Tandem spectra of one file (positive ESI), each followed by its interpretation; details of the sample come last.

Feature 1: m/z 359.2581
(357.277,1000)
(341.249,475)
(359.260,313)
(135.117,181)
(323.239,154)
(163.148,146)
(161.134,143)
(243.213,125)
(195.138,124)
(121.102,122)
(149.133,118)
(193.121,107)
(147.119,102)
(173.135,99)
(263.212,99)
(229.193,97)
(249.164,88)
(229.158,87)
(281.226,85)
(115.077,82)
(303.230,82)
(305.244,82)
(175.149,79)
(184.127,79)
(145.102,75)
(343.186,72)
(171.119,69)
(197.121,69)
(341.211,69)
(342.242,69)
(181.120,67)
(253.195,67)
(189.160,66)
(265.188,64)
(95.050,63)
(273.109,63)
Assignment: Likely formula C23H34O3 ([M+H]+, ion C23H35O3+). Eluted at 279 s.

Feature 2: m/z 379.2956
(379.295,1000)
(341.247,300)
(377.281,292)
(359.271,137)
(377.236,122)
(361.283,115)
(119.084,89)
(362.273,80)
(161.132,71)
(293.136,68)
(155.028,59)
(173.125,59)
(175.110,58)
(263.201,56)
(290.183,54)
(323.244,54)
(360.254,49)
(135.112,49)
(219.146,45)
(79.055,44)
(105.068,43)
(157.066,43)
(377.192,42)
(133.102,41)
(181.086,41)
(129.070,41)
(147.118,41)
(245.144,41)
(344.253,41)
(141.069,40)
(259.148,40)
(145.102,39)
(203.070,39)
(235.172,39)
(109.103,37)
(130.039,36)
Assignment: Best ion formula, uncertain: C22H39N2O3+. Eluted at 280 s.

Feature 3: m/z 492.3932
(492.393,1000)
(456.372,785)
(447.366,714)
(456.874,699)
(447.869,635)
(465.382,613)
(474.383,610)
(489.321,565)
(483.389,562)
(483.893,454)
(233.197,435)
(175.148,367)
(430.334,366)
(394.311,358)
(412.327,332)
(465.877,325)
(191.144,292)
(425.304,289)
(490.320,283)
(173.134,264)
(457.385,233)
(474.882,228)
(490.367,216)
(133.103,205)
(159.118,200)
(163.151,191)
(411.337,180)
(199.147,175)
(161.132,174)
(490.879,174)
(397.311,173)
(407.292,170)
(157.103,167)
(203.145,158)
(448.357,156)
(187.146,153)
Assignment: Precursor loses H2O to 474.383, HCN to 465.382, 2 H2O to 456.372. Low-mass fragments fit 161.132 C12H17+. Eluted at 285 s.

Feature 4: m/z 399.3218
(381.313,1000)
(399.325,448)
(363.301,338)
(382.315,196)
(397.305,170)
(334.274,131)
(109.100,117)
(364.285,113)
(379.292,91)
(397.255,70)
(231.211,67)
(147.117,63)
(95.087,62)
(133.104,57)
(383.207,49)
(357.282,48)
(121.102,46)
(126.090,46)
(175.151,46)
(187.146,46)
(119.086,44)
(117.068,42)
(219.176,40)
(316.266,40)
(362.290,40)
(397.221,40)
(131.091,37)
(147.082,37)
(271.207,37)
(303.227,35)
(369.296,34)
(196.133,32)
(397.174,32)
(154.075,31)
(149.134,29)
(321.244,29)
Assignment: Likely formula C22H42N2O4 ([M+H]+, ion C22H43N2O4+). Eluted at 285 s.

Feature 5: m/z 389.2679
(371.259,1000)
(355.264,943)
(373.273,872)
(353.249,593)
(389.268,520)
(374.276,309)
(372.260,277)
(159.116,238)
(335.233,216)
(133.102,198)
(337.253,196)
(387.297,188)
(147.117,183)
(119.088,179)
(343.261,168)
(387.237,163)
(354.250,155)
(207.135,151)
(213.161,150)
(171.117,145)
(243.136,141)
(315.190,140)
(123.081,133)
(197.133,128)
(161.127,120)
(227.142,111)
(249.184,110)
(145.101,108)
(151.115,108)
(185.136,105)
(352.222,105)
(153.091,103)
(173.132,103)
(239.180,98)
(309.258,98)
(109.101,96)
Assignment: Composition C24H37O4+; not identified further. This scan alone may not settle the call. Eluted at 292 s.

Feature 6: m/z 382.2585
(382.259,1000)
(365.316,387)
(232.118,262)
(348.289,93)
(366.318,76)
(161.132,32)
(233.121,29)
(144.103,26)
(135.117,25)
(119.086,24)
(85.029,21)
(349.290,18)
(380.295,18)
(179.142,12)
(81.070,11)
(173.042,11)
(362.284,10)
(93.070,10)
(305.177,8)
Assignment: Low-mass fragments fit 135.117 C10H15+, 85.029 C4H5O2+. Eluted at 293 s.

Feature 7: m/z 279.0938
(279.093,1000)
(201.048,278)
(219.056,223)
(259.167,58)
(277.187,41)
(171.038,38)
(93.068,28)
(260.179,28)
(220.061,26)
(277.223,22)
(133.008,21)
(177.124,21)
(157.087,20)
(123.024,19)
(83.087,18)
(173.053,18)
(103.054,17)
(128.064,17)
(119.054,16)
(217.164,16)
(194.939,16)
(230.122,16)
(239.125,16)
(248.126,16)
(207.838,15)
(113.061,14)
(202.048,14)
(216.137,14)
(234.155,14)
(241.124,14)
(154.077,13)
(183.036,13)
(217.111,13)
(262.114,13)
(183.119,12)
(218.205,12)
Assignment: Best ion formula, uncertain: C18H16OP+. Eluted at 297 s.

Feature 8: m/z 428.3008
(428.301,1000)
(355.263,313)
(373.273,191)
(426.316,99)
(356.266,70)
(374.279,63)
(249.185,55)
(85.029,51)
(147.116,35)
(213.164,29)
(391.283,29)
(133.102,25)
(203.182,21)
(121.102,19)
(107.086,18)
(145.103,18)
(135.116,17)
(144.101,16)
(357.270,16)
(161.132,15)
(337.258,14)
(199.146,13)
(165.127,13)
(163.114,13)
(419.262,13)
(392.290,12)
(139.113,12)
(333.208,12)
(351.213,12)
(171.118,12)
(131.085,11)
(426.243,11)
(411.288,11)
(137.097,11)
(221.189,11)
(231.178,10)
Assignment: Best ion formula, uncertain: C23H42NO6+. This spectrum alone may not be enough to confirm it. Eluted at 299 s.

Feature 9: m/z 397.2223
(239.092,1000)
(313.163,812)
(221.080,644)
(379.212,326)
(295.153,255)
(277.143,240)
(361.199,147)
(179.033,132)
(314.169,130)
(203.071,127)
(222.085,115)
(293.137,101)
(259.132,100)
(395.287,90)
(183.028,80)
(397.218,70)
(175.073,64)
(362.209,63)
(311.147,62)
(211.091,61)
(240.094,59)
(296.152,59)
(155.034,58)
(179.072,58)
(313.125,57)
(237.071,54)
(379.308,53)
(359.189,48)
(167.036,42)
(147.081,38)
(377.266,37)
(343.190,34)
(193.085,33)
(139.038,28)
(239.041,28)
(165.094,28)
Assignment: Precursor loses H2O to 379.212. Low-mass fragments fit 155.034 C7H7O4+. Eluted at 299 s.

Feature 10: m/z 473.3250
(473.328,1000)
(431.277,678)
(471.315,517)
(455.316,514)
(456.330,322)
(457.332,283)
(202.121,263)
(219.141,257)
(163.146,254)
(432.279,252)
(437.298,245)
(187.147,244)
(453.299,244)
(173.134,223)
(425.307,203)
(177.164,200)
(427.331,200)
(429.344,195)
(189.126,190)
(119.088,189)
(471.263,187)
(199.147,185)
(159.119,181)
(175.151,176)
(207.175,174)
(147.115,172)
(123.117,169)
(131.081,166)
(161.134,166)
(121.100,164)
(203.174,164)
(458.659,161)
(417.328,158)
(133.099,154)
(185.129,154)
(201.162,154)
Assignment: Best ion formula, uncertain: C29H45O5+. Eluted at 300 s.

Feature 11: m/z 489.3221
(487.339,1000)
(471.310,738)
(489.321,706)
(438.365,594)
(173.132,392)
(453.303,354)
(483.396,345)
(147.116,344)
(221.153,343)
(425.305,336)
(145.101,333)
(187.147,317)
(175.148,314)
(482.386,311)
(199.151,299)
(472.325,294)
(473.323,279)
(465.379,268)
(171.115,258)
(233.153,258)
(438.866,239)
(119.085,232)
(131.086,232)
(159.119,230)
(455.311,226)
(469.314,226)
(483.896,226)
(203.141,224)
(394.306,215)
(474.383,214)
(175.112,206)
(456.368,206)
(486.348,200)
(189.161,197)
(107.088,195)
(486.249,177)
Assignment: Best ion formula, uncertain: C29H45O6+. This scan alone may not settle the call. Eluted at 303 s.

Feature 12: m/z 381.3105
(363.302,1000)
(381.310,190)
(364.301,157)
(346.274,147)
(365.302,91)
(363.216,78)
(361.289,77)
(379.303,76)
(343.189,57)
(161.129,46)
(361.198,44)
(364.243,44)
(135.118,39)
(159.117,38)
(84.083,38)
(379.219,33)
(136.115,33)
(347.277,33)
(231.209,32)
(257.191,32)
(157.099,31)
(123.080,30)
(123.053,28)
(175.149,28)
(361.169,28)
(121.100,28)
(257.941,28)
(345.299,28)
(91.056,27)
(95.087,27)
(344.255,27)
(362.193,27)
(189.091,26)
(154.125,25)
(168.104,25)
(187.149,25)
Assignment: Best ion formula, uncertain: C22H41N2O3+. Confidence 0.82. Eluted at 303 s.
Peak assignments: 161.129 C7H17N2O2+; 346.274 C22H36NO2+ (loss of H2O + NH3); 363.302 C22H39N2O2+ (loss of H2O); 381.310 C22H41N2O3+ (precursor)

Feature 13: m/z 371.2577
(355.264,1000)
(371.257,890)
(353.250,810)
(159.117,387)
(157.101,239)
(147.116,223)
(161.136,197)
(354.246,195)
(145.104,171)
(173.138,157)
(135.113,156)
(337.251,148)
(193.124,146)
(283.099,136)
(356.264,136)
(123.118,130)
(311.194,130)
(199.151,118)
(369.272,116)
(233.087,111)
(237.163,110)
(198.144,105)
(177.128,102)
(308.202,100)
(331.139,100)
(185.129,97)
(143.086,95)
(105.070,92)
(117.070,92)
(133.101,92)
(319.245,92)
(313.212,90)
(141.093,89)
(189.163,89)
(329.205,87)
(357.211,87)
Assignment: Composition C24H35O3+; not identified further. Possibly formed in the source. Eluted at 307 s.

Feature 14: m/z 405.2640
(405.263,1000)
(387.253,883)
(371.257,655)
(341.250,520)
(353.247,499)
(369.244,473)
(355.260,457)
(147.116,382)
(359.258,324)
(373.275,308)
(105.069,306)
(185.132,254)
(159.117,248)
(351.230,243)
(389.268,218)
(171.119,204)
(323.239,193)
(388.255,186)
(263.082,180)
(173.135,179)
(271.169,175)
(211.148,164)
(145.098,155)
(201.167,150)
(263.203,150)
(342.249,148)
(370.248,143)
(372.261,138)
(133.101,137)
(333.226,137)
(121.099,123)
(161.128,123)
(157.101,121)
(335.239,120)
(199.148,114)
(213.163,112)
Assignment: Composition C24H37O5+; not identified further. Eluted at 308 s.

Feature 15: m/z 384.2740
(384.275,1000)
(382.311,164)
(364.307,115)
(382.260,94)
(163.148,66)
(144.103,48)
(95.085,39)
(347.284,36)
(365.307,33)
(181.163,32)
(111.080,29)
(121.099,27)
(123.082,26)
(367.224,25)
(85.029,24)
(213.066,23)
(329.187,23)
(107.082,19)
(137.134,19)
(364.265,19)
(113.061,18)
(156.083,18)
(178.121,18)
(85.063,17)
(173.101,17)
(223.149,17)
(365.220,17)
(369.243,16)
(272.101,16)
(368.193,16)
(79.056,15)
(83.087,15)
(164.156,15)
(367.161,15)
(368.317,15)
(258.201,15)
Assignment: Best ion formula, uncertain: C21H38NO5+. Eluted at 308 s.

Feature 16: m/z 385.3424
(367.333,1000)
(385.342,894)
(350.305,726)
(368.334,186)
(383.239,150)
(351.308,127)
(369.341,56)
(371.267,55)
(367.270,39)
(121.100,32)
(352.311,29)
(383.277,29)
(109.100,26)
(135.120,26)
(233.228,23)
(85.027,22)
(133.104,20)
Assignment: Best ion formula, uncertain: C22H45N2O3+. Confidence 0.72. Eluted at 317 s.
Peak assignments: 350.305 C22H40NO2+ (loss of H2O + NH3); 367.333 C22H43N2O2+ (loss of H2O); 385.342 C22H45N2O3+ (precursor)

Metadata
Source: Mus musculus
Mass spectrometer: Bruker impact HD (Q-TOF)
Preparation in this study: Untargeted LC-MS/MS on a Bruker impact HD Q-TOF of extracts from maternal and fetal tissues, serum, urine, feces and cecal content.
Material: cecum
Time: embryonic day 17.5
Study: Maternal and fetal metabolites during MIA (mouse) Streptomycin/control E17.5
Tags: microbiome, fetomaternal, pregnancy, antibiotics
